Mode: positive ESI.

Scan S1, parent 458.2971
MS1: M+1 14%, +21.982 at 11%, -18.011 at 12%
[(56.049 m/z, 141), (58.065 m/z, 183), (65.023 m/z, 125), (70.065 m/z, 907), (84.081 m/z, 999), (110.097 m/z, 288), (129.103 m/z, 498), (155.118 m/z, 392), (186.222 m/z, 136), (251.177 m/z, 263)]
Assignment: Best ion formula, uncertain: C21H40N5O6+. A better scan would help confirm this. Confidence 0.83. RT = 10.5 min Collision energy 50.
Peak assignments: 56.049: C3H6N+ | 58.065: C3H8N+ | 65.023: CH5O3+ | 70.065: C4H8N+ | 84.081: C5H10N+ | 110.097: C7H12N+ | 129.103: C6H13N2O+ | 155.118: C8H15N2O+ | 186.222: C12H28N+

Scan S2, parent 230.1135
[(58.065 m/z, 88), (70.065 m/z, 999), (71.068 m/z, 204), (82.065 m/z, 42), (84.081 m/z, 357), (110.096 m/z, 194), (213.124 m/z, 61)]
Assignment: Tentatively prolylasparagine, NC(=O)CC(NC(=O)C1CCCN1)C(=O)O or a related isomer (C9H15N3O4, [M+H]+). Confidence 0.52. The spectrum may be mixed. RT = 10.5 min Collision energy 50.
Structure candidates for C9H15N3O4 [M+H]+, most likely first: prolylasparagine, NC(=O)CC(NC(=O)C1CCCN1)C(=O)O 52% | none of these 48%
Peak assignments: 58.065: C3H8N+ | 70.065: C4H8N+ | 82.065: C5H8N+ | 84.081: C5H10N+ | 110.096: C7H12N+

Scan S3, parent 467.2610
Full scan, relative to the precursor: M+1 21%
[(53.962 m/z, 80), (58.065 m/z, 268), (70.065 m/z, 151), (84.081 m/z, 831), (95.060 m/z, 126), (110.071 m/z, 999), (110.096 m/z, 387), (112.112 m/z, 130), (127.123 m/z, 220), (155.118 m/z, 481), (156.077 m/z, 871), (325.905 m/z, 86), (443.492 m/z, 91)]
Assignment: Tentative formulas, best first: C21H35N6O6+ (71% of fragment height). The first would be C21H34N6O6 as [M+H]+. Assuming C21H35N6O6+: fragment formulas: 156.077 C6H10N3O2+, 155.118 C8H15N2O+, 127.123 C7H15N2+, 112.112 C7H14N+, 110.096 C7H12N+, 110.071 C5H8N3+, 95.060 C5H7N2+, 84.081 C5H10N+, 70.065 C4H8N+, 58.065 C3H8N+. RT = 10.5 min Collision energy 50.

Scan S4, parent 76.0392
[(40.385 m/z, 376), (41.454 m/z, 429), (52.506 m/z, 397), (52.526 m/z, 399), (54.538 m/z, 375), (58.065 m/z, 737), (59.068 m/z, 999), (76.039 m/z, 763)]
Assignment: Best ion formula, uncertain: C2H6NO2+. Much of the strong signal is not assigned to this ion. RT = 10.6 min Collision energy 50.

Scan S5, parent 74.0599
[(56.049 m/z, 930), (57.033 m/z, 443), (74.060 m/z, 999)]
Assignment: Ion formula C3H8NO+; adduct and structure open. May be an in-source fragment. Confidence 1.00. RT = 10.5 min Collision energy 50.
Peak assignments: 56.049: C3H6N+ (H2O lost) | 57.033: C3H5O+ (NH3 lost) | 74.060: C3H8NO+ (precursor)

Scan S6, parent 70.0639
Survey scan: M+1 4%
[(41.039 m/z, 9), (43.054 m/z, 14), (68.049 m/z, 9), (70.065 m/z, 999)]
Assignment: Best ion formula, uncertain: C4H8N+. Confidence 0.88. RT = 10.6 min Collision energy 50.
Peak assignments: 41.039: C3H5+ (CH3N lost) | 43.054: C3H7+ (HCN lost) | 70.065: C4H8N+ (precursor)

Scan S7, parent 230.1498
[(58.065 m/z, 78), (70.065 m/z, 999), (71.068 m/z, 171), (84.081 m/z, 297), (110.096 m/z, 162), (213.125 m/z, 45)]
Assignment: Ion C10H20N3O3+, likely [M+H]+ of C10H19N3O3; structure open. Class: Carboxylic acids and derivatives. Confidence 0.89. The spectrum may be mixed. RT = 10.6 min Collision energy 50.
Peak assignments: 58.065: C3H8N+ | 70.065: C4H8N+ | 84.081: C5H10N+ | 110.096: C7H12N+

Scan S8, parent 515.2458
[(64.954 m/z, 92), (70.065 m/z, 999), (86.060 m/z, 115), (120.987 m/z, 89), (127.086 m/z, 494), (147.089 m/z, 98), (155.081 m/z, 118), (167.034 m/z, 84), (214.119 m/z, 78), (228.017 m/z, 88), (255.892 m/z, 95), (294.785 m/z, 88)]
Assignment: Best ion formula, uncertain: C21H35N6O9+. Another ion of the same compound would help confirm this. Confidence 0.79. RT = 10.6 min Collision energy 50.
Peak assignments: 70.065: C4H8N+ | 86.060: C4H8NO+ | 127.086: C6H11N2O+ | 155.081: C7H11N2O2+ | 167.034: C8H7O4+ | 214.119: C9H16N3O3+

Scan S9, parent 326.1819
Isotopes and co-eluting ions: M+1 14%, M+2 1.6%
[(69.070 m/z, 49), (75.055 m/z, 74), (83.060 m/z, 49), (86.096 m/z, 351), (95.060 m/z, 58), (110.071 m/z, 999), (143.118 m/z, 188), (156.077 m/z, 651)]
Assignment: Tentatively CCC(C)C(NC(=O)CN)C(=O)NC(Cc1cnc[nH]1)C(=O)O or a related isomer (C14H23N5O4, [M+H]+). Class: Polypeptides. Confidence 0.52. RT = 10.5 min Collision energy 50.
Structure candidates for C14H23N5O4 [M+H]+, most likely first: CCC(C)C(NC(=O)CN)C(=O)NC(Cc1cnc[nH]1)C(=O)O 38% | CC(C)CC(NC(=O)CN)C(=O)NC(Cc1cnc[nH]1)C(=O)O 5% | none of these 57%
Peak assignments: 69.070: C5H9+ | 75.055: C2H7N2O+ | 83.060: C4H7N2+ | 86.096: C5H12N+ | 95.060: C5H7N2+ | 110.071: C5H8N3+ | 143.118: C7H15N2O+ | 156.077: C6H10N3O2+

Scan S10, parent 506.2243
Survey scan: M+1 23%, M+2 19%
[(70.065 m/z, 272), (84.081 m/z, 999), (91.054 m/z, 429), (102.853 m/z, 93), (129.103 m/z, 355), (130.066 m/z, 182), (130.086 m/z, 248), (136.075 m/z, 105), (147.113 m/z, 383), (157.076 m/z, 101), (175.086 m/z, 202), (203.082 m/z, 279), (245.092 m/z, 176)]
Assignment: Low-mass fragments fit 157.076 C10H9N2+, 147.113 C6H15N2O2+, 136.075 C8H10NO+, 130.086 C6H12NO2+, 129.103 C6H13N2O+, 91.054 C7H7+, 84.081 C5H10N+, 70.065 C4H8N+. RT = 10.5 min Collision energy 50.

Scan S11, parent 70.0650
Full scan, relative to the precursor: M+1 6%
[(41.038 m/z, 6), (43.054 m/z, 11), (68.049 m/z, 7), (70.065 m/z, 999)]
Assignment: Ion formula C4H8N+; adduct and structure open. May be an in-source fragment. Confidence 0.99. RT = 10.5 min Collision energy 50.
Peak assignments: 41.038: C3H5+ (CH3N lost) | 43.054: C3H7+ (HCN lost) | 70.065: C4H8N+ (precursor)

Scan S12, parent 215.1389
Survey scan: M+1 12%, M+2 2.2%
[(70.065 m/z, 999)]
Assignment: Likely H-Pro-Val-OH, CC(C)C(NC(=O)C1CCCN1)C(=O)O or a close isomer (C10H18N2O3, [M+H]+). Class: Carboxylic acids and derivatives. Confidence 0.78. RT = 10.5 min Collision energy 50.
Structure candidates for C10H18N2O3 [M+H]+, most likely first: H-Pro-Val-OH, CC(C)C(NC(=O)C1CCCN1)C(=O)O 78% | none of these 22%
Peak assignments: 70.065: C4H8N+

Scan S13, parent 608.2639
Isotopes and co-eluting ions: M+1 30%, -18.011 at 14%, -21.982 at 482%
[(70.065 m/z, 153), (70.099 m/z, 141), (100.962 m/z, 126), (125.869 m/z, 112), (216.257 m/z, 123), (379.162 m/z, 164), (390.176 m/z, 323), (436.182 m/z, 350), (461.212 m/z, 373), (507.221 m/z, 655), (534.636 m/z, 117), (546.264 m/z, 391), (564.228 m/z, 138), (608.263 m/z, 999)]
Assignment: Ion C24H39N7NaO10+, likely [M+Na]+ of C24H39N7O10; structure open. Confidence 0.76. RT = 10.5 min Collision energy 50.
Peak assignments: 70.065: C4H8N+ | 436.182: C19H26N5O7+ | 507.221: C22H31N6O8+ | 546.264: C23H37N7NaO7+ (CH2O3 lost) | 564.228: C23H35N5NaO10+ (CH4N2 lost) | 608.263: C24H39N7NaO10+ (precursor)

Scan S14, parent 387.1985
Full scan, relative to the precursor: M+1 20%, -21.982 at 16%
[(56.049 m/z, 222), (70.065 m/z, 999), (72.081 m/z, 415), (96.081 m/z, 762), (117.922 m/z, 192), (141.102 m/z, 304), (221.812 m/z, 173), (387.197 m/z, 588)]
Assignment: Tentative formulas, best first: C15H27N6O6+ (81% of fragment height). The first would be C15H26N6O6 as [M+H]+. Assuming C15H27N6O6+: fragment formulas: 141.102 C7H13N2O+, 96.081 C6H10N+, 72.081 C4H10N+, 70.065 C4H8N+, 56.049 C3H6N+. RT = 10.5 min Collision energy 50.

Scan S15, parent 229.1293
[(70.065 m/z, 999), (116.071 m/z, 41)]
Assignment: Likely CC1NC(=NCCCC(N)C(=O)O)N=C1O (C9H16N4O3, [M+H]+). Class: Carboxylic acids and derivatives. Confidence 0.87. The spectrum may be mixed. RT = 10.5 min Collision energy 50.
Structure candidates for C9H16N4O3 [M+H]+, most likely first: CC1NC(=NCCCC(N)C(=O)O)N=C1O 87% | none of these 13%
Peak assignments: 70.065: C4H8N+ | 116.071: C5H10NO2+ (piece *CCCC(N)C(=O)O)

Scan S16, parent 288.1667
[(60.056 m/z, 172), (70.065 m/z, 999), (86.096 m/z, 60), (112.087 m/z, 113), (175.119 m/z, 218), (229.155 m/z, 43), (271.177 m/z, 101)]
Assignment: Best ion formula, uncertain: C11H22N5O4+. Class: Carboxylic acids and derivatives. Confidence 0.69. The spectrum may be mixed. RT = 10.6 min Collision energy 50.
Structure candidates for C11H21N5O4 [M+H]+, most likely first: Arginylhydroxyproline, N=C(N)NCCCC(N)C(=O)N1CC(O)CC1C(=O)O 13% | none of these 87%
Peak assignments: 70.065: C4H8N+ | 86.096: C5H12N+ | 112.087: C5H10N3+ | 175.119: C6H15N4O2+

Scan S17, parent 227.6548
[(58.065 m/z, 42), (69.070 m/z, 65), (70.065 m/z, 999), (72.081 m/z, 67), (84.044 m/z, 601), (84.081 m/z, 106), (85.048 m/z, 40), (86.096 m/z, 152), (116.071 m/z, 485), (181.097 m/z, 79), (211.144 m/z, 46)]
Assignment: Unknown. RT = 10.5 min Collision energy 50.

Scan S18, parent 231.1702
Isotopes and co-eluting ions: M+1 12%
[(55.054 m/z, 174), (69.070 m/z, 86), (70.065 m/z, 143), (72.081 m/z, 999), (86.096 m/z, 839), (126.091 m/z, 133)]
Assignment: Tentatively ValylIsoleucine, CCC(C)C(NC(=O)C(N)C(C)C)C(=O)O or a related isomer (C11H22N2O3, [M+H]+). Class: Carboxylic acids and derivatives. Confidence 0.54. RT = 10.6 min Collision energy 50.
Peak assignments: 55.054: C4H7+ | 69.070: C5H9+ | 70.065: C4H8N+ | 72.081: C4H10N+ | 86.096: C5H12N+ | 126.091: C7H12NO+

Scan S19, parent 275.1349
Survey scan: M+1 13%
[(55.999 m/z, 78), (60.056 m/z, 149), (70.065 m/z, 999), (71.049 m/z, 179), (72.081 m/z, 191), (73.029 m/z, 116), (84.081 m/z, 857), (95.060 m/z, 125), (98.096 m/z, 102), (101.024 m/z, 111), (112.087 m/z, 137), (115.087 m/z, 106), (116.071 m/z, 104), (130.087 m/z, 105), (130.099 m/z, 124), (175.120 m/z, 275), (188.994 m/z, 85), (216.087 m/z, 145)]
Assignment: Tentatively 5-carbamimidamido-2-(3-carboxypropanoylamino)pentanoic acid, NC(N)=NCCCC(NC(=O)CCC(=O)O)C(=O)O or a related isomer (C10H18N4O5, [M+H]+). Class: Carboxylic acids and derivatives. Confidence 0.60. RT = 10.6 min Collision energy 50.
Peak assignments: 70.065: C4H8N+ | 71.049: C4H7O+ | 72.081: C4H10N+ | 73.029: C3H5O2+ | 84.081: C5H10N+ | 95.060: C5H7N2+ | 98.096: C6H12N+ | 101.024: C4H5O3+ | 112.087: C5H10N3+ | 115.087: C5H11N2O+ | 116.071: C5H10NO2+ | 130.087: C6H12NO2+ | 175.120: C6H15N4O2+ | 216.087: C9H14NO5+ (CH5N3 lost)

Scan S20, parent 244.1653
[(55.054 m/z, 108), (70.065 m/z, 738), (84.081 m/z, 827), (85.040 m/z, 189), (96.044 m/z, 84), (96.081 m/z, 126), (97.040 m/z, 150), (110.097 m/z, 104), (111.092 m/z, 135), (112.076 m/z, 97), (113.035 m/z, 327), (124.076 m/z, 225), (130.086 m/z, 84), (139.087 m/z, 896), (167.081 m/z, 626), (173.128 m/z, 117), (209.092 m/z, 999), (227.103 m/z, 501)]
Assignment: Ion C11H22N3O3+, likely [M+H]+ of C11H21N3O3; structure open. Class: Carboxylic acids and derivatives. A better scan would help confirm this. Confidence 0.92. The spectrum may be mixed. RT = 10.5 min Collision energy 50.
Structure candidates for C11H21N3O3 [M+H]+, most likely first: prolyllysine, NCCCCC(NC(=O)C1CCCN1)C(=O)O 13% | N6-Prolyl-Lysine, NC(CCCCNC(=O)C1CCCN1)C(=O)O 4% | none of these 83%
Peak assignments: 55.054: C4H7+ | 70.065: C4H8N+ | 84.081: C5H10N+ | 85.040: C3H5N2O+ | 96.044: C5H6NO+ | 96.081: C6H10N+ | 97.040: C4H5N2O+ | 110.097: C7H12N+ | 111.092: C6H11N2+ | 112.076: C6H10NO+ | 113.035: C4H5N2O2+ | 124.076: C7H10NO+ | 130.086: C6H12NO2+ | 139.087: C7H11N2O+ | 167.081: C8H11N2O2+ (C3H11NO lost) | 173.128: C8H17N2O2+ (C3H5NO lost)

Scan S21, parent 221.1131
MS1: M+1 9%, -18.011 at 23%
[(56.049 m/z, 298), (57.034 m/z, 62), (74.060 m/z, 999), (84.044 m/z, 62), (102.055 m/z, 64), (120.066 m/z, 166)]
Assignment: Tentatively threonyl-threonine, CC(O)C(N)C(=O)NC(C(=O)O)C(C)O or a related isomer (C8H16N2O5, [M+H]+). Class: Carboxylic acids and derivatives. Confidence 0.67. RT = 10.5 min Collision energy 50.
Structure candidates for C8H16N2O5 [M+H]+, most likely first: threonyl-threonine, CC(O)C(N)C(=O)NC(C(=O)O)C(C)O 67% | CC(O)C(N)C(=O)OC(C)C(N)C(=O)O 3% | none of these 30%
Peak assignments: 56.049: C3H6N+ | 57.034: C3H5O+ | 74.060: C3H8NO+ | 84.044: C4H6NO+ | 102.055: C4H8NO2+ | 120.066: C4H10NO3+

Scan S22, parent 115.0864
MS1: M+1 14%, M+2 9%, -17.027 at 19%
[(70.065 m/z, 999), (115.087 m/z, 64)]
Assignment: Ion formula C5H11N2O+; adduct and structure open. Class: Carboxylic acids and derivatives. A better scan would help confirm this. Confidence 0.98. RT = 10.5 min Collision energy 50.
Structure candidates, most likely first: Ornithine, NCCCC(N)C(=O)O as [M+H-H2O]+ 30% | prolinamide, NC(=O)C1CCCN1 as [M+H]+ 7% | 3-aminopiperidin-2-one, NC1CCCNC1=O as [M+H]+ 3% | none of these 60%
Peak assignments: 70.065: C4H8N+ (CH3NO lost) | 115.087: C5H11N2O+ (precursor)

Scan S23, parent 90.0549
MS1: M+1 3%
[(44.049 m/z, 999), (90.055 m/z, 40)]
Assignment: Ion formula C3H8NO2+; adduct and structure open. Class: Carboxylic acids and derivatives. May be an in-source fragment. Confidence 1.00. RT = 10.6 min Collision energy 50.
Peak assignments: 44.049: C2H6N+ (CH2O2 lost) | 90.055: C3H8NO2+ (precursor)

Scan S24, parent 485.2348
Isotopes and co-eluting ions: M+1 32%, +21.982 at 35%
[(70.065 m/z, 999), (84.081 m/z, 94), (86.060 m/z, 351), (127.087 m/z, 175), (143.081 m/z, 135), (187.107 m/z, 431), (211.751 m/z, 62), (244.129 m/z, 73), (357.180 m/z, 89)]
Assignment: Ion C20H33N6O8+, likely [M+H]+ of C20H32N6O8; structure open. Class: Polypeptides. Confidence 0.80. RT = 10.5 min Collision energy 50.
Peak assignments: 70.065: C4H8N+ | 84.081: C5H10N+ | 86.060: C4H8NO+ | 127.087: C6H11N2O+ | 143.081: C6H11N2O2+ | 187.107: C8H15N2O3+ | 244.129: C10H18N3O4+

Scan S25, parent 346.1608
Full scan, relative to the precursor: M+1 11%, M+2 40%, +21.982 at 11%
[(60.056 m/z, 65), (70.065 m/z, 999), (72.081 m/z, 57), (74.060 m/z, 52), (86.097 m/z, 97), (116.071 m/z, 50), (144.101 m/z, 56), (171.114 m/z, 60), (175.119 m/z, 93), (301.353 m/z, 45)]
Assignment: Tentatively Pro-Thr-Glu, CC(O)C(NC(=O)C1CCCN1)C(=O)NC(CCC(=O)O)C(=O)O or a related isomer (C14H23N3O7, [M+H]+). Confidence 0.52. RT = 10.6 min Collision energy 50.
Structure candidates for C14H23N3O7 [M+H]+, most likely first: Pro-Thr-Glu, CC(O)C(NC(=O)C1CCCN1)C(=O)NC(CCC(=O)O)C(=O)O 19% | none of these 81%
Peak assignments: 70.065: C4H8N+ | 72.081: C4H10N+ | 74.060: C3H8NO+ | 86.097: C5H12N+ | 116.071: C5H10NO2+ | 144.101: C7H14NO2+ | 171.114: C8H15N2O2+

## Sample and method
Organism: Escherichia coli
Mass spectrometer: Thermo Orbitrap Exploris 240
Dose: 4x MIC
Strain: clinical isolate
Time: 4 h
Material: culture supernatant
Dataset: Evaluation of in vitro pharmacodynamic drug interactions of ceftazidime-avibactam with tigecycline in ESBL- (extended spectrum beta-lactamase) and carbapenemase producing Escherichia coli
